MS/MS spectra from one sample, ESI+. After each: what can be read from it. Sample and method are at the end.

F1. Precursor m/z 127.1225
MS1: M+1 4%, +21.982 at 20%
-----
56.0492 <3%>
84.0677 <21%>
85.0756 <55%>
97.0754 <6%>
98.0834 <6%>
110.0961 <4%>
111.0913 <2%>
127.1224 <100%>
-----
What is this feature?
[M+H]+ of C7H14N2; best candidate, uncertain: 2-butyl-4,5-dihydro-1H-imidazole, CCCCC1=NCCN1. tR 2.8 min. Collision energy 35.
Peak formulas, by exact mass: 56.0492 C3H6N+; 85.0756 C4H9N2+; 97.0754 C5H9N2+; 110.0961 C7H12N+; 111.0913 C6H11N2+; 127.1224 C7H15N2+ precursor
Ranked candidates for C7H14N2 [M+H]+: 2-butyl-4,5-dihydro-1H-imidazole, CCCCC1=NCCN1: 52%; 4-butyl-2,3-dihydro-1H-imidazole, CCCCC1=CNCN1: 5%; something else: 43%

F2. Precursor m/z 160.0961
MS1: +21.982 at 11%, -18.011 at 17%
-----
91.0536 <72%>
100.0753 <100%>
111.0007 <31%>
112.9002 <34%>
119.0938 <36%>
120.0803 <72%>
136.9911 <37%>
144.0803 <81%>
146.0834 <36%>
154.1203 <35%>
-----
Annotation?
Likely formula C7H13NO3 ([M+H]+, ion C7H14NO3+). Some main peaks are unassigned, so the spectrum may be mixed. tR 2.9 min. Collision energy 35.

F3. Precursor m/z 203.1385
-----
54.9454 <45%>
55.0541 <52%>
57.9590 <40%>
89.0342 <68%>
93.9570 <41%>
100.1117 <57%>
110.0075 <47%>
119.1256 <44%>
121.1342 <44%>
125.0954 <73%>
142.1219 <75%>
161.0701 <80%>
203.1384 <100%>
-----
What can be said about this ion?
The ion is C9H19N2O3+. This scan alone may not settle the call. The spectrum may be mixed. tR 2.9 min. Collision energy 35.

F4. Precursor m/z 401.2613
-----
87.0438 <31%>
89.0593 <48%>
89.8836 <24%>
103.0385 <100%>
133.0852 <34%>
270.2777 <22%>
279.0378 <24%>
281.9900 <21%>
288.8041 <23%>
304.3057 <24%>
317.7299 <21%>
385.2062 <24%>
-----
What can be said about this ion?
No formula scored well. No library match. tR 2.9 min. Collision energy 35.

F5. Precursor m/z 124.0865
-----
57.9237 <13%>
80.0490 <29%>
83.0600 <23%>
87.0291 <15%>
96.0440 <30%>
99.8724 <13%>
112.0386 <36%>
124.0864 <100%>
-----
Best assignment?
The ion is C6H10N3+. Possibly formed in the source. The spectrum may be mixed. tR 3.0 min. Collision energy 35.

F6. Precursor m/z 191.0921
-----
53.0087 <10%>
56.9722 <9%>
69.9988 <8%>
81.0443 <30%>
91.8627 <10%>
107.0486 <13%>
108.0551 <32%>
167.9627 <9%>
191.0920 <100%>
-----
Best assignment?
Best ion formula, uncertain: C9H11N4O+. tR 3.0 min. Collision energy 35.
Peak formulas, by exact mass: 81.0443 C4H5N2+; 107.0486 C7H7O+; 108.0551 C5H6N3+; 191.0920 C9H11N4O+ precursor
Ranked candidates for C9H10N4O [M+H]+: bis(1-methylimidazol-2-yl)methanone, Cn1ccnc1C(=O)c1nccn1C: 11%; something else: 89%

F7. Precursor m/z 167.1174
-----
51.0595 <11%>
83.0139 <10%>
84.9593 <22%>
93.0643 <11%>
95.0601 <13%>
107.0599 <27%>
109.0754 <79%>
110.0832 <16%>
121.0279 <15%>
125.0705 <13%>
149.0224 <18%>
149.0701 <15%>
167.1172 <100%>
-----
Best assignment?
The ion is C9H15N2O+. This scan alone may not settle the call. The spectrum may be mixed. tR 3.1 min. Collision energy 35.
Peak formulas, by exact mass: 95.0601 C5H7N2+; 107.0599 C6H7N2+; 109.0754 C6H9N2+; 125.0705 C6H9N2O+; 167.1172 C9H15N2O+ precursor

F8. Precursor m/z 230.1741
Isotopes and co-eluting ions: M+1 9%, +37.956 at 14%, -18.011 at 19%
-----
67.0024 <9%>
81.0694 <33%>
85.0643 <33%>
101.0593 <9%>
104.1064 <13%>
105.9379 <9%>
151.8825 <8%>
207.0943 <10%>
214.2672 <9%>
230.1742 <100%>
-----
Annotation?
Best ion formula, uncertain: C12H24NO3+. tR 3.2 min. Collision energy 35.
Peak formulas, by exact mass: 81.0694 C6H9+; 85.0643 C5H9O+; 101.0593 C5H9O2+; 104.1064 C5H14NO+; 230.1742 C12H24NO3+ precursor

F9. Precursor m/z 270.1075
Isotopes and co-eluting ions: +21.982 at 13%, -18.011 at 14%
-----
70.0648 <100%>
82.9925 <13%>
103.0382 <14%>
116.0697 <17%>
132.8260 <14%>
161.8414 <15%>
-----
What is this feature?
Likely formula C11H15N3O5 ([M+H]+, ion C11H16N3O5+). Class: Carboxylic acids and derivatives. This scan alone may not settle the call. tR 3.4 min. Collision energy 35.
Peak formulas, by exact mass: 70.0648 C4H8N+; 103.0382 C4H7O3+; 116.0697 C5H10NO2+
Ranked candidates for C11H15N3O5 [M+H]+: CN1CC(=O)N(CC(=O)N2CCCC2C(=O)O)C1=O: 19%; something else: 81%

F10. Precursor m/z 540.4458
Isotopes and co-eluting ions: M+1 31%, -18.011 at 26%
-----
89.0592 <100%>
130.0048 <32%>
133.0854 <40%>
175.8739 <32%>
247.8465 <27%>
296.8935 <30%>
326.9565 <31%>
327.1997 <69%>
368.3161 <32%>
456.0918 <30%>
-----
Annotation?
The ion is C28H62NO8+. This scan alone may not settle the call. tR 3.4 min. Collision energy 35.

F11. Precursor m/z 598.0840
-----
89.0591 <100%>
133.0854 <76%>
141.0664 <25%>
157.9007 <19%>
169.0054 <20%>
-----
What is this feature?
No formula scored well. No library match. The spectrum may be mixed. tR 3.4 min. Collision energy 35.

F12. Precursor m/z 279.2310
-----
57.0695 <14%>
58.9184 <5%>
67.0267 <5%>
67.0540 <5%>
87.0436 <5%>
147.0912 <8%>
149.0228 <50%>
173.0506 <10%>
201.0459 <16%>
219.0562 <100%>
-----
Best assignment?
The ion is C18H31O2+. This scan alone may not settle the call. Some main peaks are unassigned, so the spectrum may be mixed. The spectrum may be mixed. tR 3.5 min. Collision energy 35.

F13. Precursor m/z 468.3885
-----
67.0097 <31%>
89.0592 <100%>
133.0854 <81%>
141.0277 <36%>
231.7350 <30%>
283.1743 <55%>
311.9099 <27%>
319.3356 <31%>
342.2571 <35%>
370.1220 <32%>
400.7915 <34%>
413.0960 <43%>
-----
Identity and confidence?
Best ion formula, uncertain: C24H54NO7+. This scan alone may not settle the call. tR 3.6 min. Collision energy 35.

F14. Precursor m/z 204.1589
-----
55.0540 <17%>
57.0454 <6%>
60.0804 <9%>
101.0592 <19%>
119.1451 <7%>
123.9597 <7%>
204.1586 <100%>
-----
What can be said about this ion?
Best ion formula, uncertain: C10H22NO3+. tR 3.6 min. Collision energy 35.
Peak formulas, by exact mass: 55.0540 C4H7+; 60.0804 C3H10N+; 101.0592 C5H9O2+; 204.1586 C10H22NO3+ precursor

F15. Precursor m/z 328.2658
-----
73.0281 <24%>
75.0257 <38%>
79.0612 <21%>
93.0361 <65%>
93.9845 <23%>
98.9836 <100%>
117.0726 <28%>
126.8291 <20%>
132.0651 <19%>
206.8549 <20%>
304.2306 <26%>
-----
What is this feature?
No formula scored well. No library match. The spectrum may be mixed. tR 3.6 min. Collision energy 35.

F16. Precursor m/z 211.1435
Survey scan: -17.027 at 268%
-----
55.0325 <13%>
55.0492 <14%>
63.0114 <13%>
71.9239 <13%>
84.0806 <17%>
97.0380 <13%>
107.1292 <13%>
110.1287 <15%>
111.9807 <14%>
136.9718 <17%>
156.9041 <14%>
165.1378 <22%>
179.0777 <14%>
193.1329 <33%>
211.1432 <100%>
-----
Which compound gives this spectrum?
Best ion formula, uncertain: C11H19N2O2+. tR 3.7 min. Collision energy 35.

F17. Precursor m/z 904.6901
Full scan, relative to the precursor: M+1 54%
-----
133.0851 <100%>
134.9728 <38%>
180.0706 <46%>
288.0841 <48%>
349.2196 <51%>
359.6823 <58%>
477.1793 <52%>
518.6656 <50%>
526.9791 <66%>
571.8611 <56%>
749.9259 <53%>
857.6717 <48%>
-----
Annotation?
Best ion formula, uncertain: C46H98NO15+. This scan alone may not settle the call. tR 3.8 min. Collision energy 35.

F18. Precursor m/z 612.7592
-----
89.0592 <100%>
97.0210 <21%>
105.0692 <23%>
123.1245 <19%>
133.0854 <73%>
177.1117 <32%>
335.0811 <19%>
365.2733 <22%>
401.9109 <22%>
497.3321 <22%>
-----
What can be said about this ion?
No formula scored well. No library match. The spectrum may be mixed. tR 3.9 min. Collision energy 35.

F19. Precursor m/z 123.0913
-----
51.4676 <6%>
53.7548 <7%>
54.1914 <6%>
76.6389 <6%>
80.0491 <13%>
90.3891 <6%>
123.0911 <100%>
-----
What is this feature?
The ion is C7H11N2+. This scan alone may not settle the call. tR 3.9 min. Collision energy 35.

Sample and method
Species: Homo sapiens
Instrument: Obitrap ID-X Tribrid
Run details: material: tibial bone; time: 219 days post-mortem; method: HILIC, positive ESI, metabolomics; decomposition stage: Skeletonised; clinical group: deceased body donor
Project: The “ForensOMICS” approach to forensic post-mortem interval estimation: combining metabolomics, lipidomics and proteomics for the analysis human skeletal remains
